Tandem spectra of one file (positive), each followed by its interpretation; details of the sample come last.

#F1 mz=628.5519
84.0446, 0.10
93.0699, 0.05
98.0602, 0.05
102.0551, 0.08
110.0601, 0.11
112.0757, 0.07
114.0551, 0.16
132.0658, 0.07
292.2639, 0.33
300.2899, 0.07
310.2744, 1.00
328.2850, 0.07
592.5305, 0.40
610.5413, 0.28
Tentatively the lipid Cer 37:1;O5 (C37H73NO6, [M+H]+). (p = 0.78). Elutes at 10.4 min.
Peak formulas, by exact mass: 84.0446 C4H6NO+ | 93.0699 C7H9+ | 98.0602 C5H8NO+ | 102.0551 C4H8NO2+ | 110.0601 C6H8NO+ | 112.0757 C6H10NO+ | 114.0551 C5H8NO2+ | 132.0658 C5H10NO3+ | 292.2639 C19H34NO+ | 300.2899 C18H38NO2+ | 310.2744 C19H36NO2+ | 328.2850 C19H38NO3+ | 592.5305 C37H70NO4+ (2 H2O lost) | 610.5413 C37H72NO5+ (H2O lost)

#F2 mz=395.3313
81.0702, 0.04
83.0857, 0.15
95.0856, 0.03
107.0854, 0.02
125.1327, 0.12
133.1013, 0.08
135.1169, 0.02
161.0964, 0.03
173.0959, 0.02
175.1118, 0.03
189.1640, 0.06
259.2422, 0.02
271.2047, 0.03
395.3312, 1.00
Likely formula C28H42O ([M+H]+, ion C28H43O+). Likely class: Steroids and steroid derivatives. (p = 0.74). Elutes at 10.4 min.
Chance of each structure for C28H42O [M+H]+: CC(C)C(C)C=CC(C)C1CCC2C3C=CC4=CC(=O)CCC4(C)C3CCC12C (23%) | CC(C)C(C)C=CC(C)C1CCCC23C=CC4=CC(=O)CCC4(C)C2CCC13C (6%) | not listed (71%)
Peak formulas, by exact mass: 81.0702 C6H9+ | 83.0857 C6H11+ | 95.0856 C7H11+ | 107.0854 C8H11+ | 125.1327 C9H17+ | 133.1013 C10H13+ | 135.1169 C10H15+ | 161.0964 C11H13O+ | 173.0959 C12H13O+ | 175.1118 C12H15O+ | 189.1640 C14H21+ | 259.2422 C19H31+ | 271.2047 C19H27O+ | 395.3312 precursor

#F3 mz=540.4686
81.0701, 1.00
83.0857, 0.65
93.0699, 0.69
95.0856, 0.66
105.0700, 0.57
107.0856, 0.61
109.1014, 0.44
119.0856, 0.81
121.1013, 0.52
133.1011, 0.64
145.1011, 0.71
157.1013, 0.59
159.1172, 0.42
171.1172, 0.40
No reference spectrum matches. No formula scored well. By mass alone: 171.1172 C13H15+, 159.1172 C12H15+, 157.1013 C12H13+, 145.1011 C11H13+, 133.1011 C10H13+, 121.1013 C9H13+, 119.0856 C9H11+, 109.1014 C8H13+, 107.0856 C8H11+, 105.0700 C8H9+, 95.0856 C7H11+, 93.0699 C7H9+, 83.0857 C6H11+, 81.0701 C6H9+. Elutes at 10.4 min.

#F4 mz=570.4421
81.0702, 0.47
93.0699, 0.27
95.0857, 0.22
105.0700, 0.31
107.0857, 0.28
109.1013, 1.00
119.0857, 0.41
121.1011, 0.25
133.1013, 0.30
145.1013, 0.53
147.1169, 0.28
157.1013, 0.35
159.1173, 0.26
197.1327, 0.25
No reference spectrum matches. No formula scored well. By mass alone: 159.1173 C12H15+, 157.1013 C12H13+, 147.1169 C11H15+, 145.1013 C11H13+, 133.1013 C10H13+, 121.1011 C9H13+, 119.0857 C9H11+, 109.1013 C8H13+, 107.0857 C8H11+, 105.0700 C8H9+, 95.0857 C7H11+, 93.0699 C7H9+, 81.0702 C6H9+. Elutes at 10.4 min.

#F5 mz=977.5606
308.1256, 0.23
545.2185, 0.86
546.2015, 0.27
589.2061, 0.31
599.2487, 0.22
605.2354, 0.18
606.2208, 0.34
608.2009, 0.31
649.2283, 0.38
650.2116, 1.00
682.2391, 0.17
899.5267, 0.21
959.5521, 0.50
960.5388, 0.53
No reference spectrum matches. No formula scored well. Precursor loses NH3 to 960.5388, H2O to 959.5521. Elutes at 10.4 min.

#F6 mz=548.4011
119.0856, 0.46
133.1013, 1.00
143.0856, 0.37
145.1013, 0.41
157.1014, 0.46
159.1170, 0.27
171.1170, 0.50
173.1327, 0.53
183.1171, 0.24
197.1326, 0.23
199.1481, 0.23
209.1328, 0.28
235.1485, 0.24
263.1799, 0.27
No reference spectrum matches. No formula scored well. By mass alone: 173.1327 C13H17+, 171.1170 C13H15+, 159.1170 C12H15+, 157.1014 C12H13+, 145.1013 C11H13+, 143.0856 C11H11+, 133.1013 C10H13+, 119.0856 C9H11+. Elutes at 10.4 min.

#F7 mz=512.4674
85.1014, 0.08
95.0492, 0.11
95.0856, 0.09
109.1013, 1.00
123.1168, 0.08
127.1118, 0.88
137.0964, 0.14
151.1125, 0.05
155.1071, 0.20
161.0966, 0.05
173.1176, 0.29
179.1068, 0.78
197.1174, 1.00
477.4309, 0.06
Likely formula C31H58O4 ([M+NH4]+, ion C31H62NO4+). (p = 0.75). Elutes at 10.5 min.
Peak formulas, by exact mass: 85.1014 C6H13+ | 95.0492 C6H7O+ | 95.0856 C7H11+ | 109.1013 C8H13+ | 123.1168 C9H15+ | 127.1118 C8H15O+ | 137.0964 C9H13O+ | 151.1125 C10H15O+ | 155.1071 C9H15O2+ | 161.0966 C11H13O+ | 173.1176 C9H17O3+ | 179.1068 C11H15O2+ | 197.1174 C11H17O3+ | 477.4309 C31H57O3+ (H2O + NH3 lost)

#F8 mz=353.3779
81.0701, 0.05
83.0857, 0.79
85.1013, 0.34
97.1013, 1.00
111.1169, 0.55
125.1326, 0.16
Likely formula C24H48O ([M+H]+, ion C24H49O+). Likely class: Fatty Acyls. (p = 0.85). Elutes at 10.6 min.
Peak formulas, by exact mass: 81.0701 C6H9+ | 83.0857 C6H11+ | 85.1013 C6H13+ | 97.1013 C7H13+ | 111.1169 C8H15+ | 125.1326 C9H17+

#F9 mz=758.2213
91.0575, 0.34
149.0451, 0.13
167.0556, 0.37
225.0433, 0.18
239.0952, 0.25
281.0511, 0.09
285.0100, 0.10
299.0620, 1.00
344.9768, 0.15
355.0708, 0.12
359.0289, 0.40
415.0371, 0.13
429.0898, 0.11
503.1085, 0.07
Likely siloxane background ion. (p = 0.95). Elutes at 10.6 min.

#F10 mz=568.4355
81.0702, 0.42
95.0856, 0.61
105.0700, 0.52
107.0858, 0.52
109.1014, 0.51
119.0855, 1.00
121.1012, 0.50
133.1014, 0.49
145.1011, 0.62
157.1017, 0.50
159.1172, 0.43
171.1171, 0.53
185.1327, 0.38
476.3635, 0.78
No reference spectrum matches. Tentative formulas, best first: C36H58NO4+ (100% of fragment height). If C36H58NO4+: main product ions: 185.1327 C14H17+, 171.1171 C13H15+, 159.1172 C12H15+, 157.1017 C12H13+, 145.1011 C11H13+, 133.1014 C10H13+, 121.1012 C9H13+, 119.0855 C9H11+, 109.1014 C8H13+, 107.0858 C8H11+, 105.0700 C8H9+, 95.0856 C7H11+, 81.0702 C6H9+. Elutes at 10.7 min.

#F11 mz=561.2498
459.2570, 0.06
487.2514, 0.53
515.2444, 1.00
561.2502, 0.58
Ion formula probably C34H33N4O4+. (p = 0.66). Elutes at 10.7 min.
Peak formulas, by exact mass: 459.2570 C31H31N4+ | 487.2514 C32H31N4O+ (C2H2O3 lost) | 515.2444 C33H31N4O2+ (CH2O2 lost) | 561.2502 precursor

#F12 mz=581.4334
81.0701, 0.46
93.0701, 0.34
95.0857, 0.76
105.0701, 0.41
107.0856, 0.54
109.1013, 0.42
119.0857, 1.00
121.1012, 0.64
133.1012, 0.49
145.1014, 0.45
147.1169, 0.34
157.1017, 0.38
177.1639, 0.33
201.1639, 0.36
Likely formula C41H56O2 ([M+H]+, ion C41H57O2+). (p = 0.72). Elutes at 10.7 min.
Peak formulas, by exact mass: 81.0701 C6H9+ | 93.0701 C7H9+ | 95.0857 C7H11+ | 105.0701 C8H9+ | 107.0856 C8H11+ | 109.1013 C8H13+ | 119.0857 C9H11+ | 121.1012 C9H13+ | 133.1012 C10H13+ | 145.1014 C11H13+ | 147.1169 C11H15+ | 157.1017 C12H13+ | 177.1639 C13H21+ | 201.1639 C15H21+

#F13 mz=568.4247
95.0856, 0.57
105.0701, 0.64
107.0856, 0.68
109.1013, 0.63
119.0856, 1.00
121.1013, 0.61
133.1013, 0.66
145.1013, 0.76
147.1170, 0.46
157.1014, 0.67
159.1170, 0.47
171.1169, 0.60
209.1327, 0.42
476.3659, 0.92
Ion formula probably C40H55O2+. The selected precursor is its M+1 isotope peak. (p = 0.60). Elutes at 10.7 min.

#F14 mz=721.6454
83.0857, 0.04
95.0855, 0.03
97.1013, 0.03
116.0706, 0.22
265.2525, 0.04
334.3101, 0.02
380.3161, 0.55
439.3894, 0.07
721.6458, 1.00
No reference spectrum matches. Tentative formulas, best first: C44H85N2O5+ (100% of fragment height). By mass alone: 116.0706 C5H10NO2+, 97.1013 C7H13+, 83.0857 C6H11+. Elutes at 10.7 min.

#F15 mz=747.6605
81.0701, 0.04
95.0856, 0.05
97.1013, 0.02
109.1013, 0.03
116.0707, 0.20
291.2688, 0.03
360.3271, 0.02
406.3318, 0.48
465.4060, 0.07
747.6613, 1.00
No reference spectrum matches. Tentative formulas, best first: C46H87N2O5+ (100% of fragment height). By mass alone: 116.0707 C5H10NO2+, 109.1013 C8H13+, 95.0856 C7H11+, 81.0701 C6H9+. Elutes at 10.7 min.

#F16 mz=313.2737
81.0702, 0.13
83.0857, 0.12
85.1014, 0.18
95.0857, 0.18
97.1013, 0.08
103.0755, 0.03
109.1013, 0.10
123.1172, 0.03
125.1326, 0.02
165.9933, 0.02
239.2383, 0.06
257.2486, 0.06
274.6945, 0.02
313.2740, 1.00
Likely the lipid MG 16:0 (C19H38O4, [M+H-H2O]+). (p = 0.77). Elutes at 10.8 min.
Peak formulas, by exact mass: 81.0702 C6H9+ | 83.0857 C6H11+ | 85.1014 C6H13+ | 95.0857 C7H11+ | 97.1013 C7H13+ | 103.0755 C5H11O2+ | 109.1013 C8H13+ | 123.1172 C9H15+ | 125.1326 C9H17+ | 239.2383 C16H31O+ (C3H6O2 lost) | 257.2486 C16H33O2+ (C3H4O lost) | 313.2740 precursor

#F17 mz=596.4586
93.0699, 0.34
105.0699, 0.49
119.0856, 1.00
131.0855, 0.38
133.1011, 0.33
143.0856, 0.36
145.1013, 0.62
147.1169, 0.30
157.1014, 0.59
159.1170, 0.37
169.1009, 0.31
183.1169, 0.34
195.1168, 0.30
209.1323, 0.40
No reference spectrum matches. No formula scored well. By mass alone: 169.1009 C13H13+, 159.1170 C12H15+, 157.1014 C12H13+, 147.1169 C11H15+, 145.1013 C11H13+, 143.0856 C11H11+, 133.1011 C10H13+, 131.0855 C10H11+, 119.0856 C9H11+, 105.0699 C8H9+, 93.0699 C7H9+. Elutes at 10.8 min.

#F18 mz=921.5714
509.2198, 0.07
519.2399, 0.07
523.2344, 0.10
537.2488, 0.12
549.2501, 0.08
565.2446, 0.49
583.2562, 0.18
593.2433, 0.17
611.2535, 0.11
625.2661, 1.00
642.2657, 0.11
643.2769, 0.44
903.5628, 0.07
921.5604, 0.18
Ion formula probably C55H77N4O8+. (p = 0.57). Elutes at 10.8 min.
Peak formulas, by exact mass: 565.2446 C33H33N4O5+ | 583.2562 C33H35N4O6+ | 593.2433 C34H33N4O6+ | 611.2535 C34H35N4O7+ | 625.2661 C35H37N4O7+ | 642.2657 C35H38N4O8+• | 643.2769 C35H39N4O8+ | 903.5628 C55H75N4O7+ (H2O lost)

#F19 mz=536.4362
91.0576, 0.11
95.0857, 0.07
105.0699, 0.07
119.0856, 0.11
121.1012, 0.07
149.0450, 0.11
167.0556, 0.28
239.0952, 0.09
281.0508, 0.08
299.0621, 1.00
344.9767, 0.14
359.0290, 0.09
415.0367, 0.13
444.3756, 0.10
Likely siloxane background ion. (p = 0.95). Elutes at 10.9 min.

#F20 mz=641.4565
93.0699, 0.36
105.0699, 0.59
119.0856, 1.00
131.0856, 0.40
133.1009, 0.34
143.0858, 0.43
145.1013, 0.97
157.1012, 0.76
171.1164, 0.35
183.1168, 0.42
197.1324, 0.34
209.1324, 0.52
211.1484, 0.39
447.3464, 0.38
Ion formula probably C43H61O4+. (p = 0.53). Elutes at 10.9 min.
Peak formulas, by exact mass: 93.0699 C7H9+ | 105.0699 C8H9+ | 119.0856 C9H11+ | 131.0856 C10H11+ | 133.1009 C10H13+ | 143.0858 C11H11+ | 145.1013 C11H13+ | 157.1012 C12H13+ | 171.1164 C13H15+ | 183.1168 C14H15+ | 197.1324 C15H17+ | 209.1324 C16H17+ | 211.1484 C16H19+ | 447.3464 C28H47O4+

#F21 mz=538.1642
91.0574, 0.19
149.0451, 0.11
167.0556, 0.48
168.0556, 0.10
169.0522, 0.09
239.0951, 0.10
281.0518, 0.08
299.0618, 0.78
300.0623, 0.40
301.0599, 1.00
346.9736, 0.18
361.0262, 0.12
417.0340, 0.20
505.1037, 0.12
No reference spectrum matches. No formula scored well. Elutes at 10.9 min.

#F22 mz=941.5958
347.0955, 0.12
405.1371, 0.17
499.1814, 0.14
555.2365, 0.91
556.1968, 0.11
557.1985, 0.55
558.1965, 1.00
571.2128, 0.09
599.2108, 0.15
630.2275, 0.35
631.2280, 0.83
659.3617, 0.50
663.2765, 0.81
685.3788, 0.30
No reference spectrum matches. No formula scored well. Elutes at 11.0 min.

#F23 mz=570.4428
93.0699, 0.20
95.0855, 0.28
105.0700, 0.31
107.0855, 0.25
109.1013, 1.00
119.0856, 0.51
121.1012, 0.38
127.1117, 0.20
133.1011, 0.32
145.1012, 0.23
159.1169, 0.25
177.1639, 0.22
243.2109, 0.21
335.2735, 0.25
Tentatively Zeaxanthin, CC(C=CC=C(C)C=CC1=C(C)CC(O)CC1(C)C)=CC=CC=C(C)C=CC=C(C)C=CC1=C(C)CC(O)CC1(C)C or a related isomer (C40H56O2, [M+H]+). The selected precursor is its M+1 isotope peak. (p = 0.54). Elutes at 11.1 min.

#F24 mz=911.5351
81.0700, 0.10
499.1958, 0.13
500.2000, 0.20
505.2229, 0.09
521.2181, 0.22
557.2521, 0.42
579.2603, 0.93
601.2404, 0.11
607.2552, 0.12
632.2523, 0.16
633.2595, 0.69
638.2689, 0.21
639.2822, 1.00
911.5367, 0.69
Ion formula probably C54H72N4NaO7+. A better scan would help confirm this. (p = 0.60). Elutes at 11.1 min.
Peak formulas, by exact mass: 81.0700 C6H9+ | 601.2404 C34H34N4NaO5+ | 911.5367 precursor

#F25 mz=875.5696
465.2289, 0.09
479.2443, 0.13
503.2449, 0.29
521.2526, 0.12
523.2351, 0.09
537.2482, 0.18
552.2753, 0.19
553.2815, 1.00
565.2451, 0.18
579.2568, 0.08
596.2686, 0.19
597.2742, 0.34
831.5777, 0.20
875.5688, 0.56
Likely formula C54H74N4O6 ([M+H]+, ion C54H75N4O6+). Likely class: Tetrapyrroles and derivatives. A better scan would help confirm this. (p = 0.89). Elutes at 11.2 min.
Peak formulas, by exact mass: 523.2351 C31H31N4O4+ | 537.2482 C32H33N4O4+ | 552.2753 C35H38NO5+ | 553.2815 C33H37N4O4+ | 565.2451 C33H33N4O5+ | 597.2742 C34H37N4O6+ | 831.5777 C53H75N4O4+ (CO2 lost) | 875.5688 precursor

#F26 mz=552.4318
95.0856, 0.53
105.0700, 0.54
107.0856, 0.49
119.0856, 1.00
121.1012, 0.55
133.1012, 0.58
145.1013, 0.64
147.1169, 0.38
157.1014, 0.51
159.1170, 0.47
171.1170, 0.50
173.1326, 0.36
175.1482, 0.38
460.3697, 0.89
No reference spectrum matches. No formula scored well. By mass alone: 173.1326 C13H17+, 171.1170 C13H15+, 159.1170 C12H15+, 157.1014 C12H13+, 147.1169 C11H15+, 145.1013 C11H13+, 133.1012 C10H13+, 121.1012 C9H13+, 119.0856 C9H11+, 107.0856 C8H11+, 105.0700 C8H9+, 95.0856 C7H11+. Elutes at 11.2 min.

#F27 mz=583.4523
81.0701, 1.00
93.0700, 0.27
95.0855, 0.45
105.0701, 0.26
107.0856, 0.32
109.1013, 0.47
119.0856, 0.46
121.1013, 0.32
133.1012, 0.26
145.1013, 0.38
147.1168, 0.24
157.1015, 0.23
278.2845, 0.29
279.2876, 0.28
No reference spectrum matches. Tentative formulas, best first: C41H59O2+ (90% of fragment height). By mass alone: 157.1015 C12H13+, 147.1168 C11H15+, 145.1013 C11H13+, 133.1012 C10H13+, 121.1013 C9H13+, 119.0856 C9H11+, 109.1013 C8H13+, 107.0856 C8H11+, 105.0701 C8H9+, 95.0855 C7H11+, 93.0700 C7H9+, 81.0701 C6H9+. Elutes at 11.2 min.

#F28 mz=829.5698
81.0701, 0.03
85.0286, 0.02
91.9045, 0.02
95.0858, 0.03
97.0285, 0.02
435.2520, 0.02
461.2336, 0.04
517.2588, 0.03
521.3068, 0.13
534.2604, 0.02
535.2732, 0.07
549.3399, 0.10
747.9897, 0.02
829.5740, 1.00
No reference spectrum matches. No formula scored well. By mass alone: 95.0858 C7H11+, 85.0286 C4H5O2+, 81.0701 C6H9+. Elutes at 11.2 min.

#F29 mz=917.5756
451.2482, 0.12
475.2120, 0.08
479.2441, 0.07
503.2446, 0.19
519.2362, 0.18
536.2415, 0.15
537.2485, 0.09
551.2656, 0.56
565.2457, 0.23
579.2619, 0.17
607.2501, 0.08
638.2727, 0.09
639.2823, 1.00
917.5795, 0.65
Ion formula probably C56H77N4O7+. A better scan would help confirm this. (p = 0.70). Elutes at 11.3 min.
Chance of each structure for C56H76N4O7 [M+H]+: C=Cc1c(C)c2cc3nc(c4c5nc(cc6[nH]c(cc1[nH]2)c(C)c6CC)C(C)=C5C(=O)OC4(OC)C(=O)OC)C(CCC(=O)OCC=C(C)CCCC(C)CCCC(C)CCCC(C)C)C3C (26%) | C=Cc1c2[nH]c(c1C)C=C1N=C(C(=C(O)C(=O)OC)C3=NC(=CC4=NC(=C2)C(C)=C4CC)C(C)=C3C(=O)OC)C(CCC(=O)OCC=C(C)CCCC(C)CCCC(C)CCCC(C)C)C1C (17%) | not listed (57%)
Peak formulas, by exact mass: 537.2485 C32H33N4O4+ | 551.2656 C33H35N4O4+ | 565.2457 C33H33N4O5+ | 579.2619 C34H35N4O5+ | 639.2823 C36H39N4O7+ | 917.5795 precursor

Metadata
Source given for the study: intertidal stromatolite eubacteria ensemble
Acquired on: Q Exactive
Preparation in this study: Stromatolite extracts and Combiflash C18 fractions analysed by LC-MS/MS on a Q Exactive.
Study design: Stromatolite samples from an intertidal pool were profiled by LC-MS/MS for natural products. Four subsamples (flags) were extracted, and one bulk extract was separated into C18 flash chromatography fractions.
Flag: 3
Setting: intertidal pool
Material: stromatolite
Title: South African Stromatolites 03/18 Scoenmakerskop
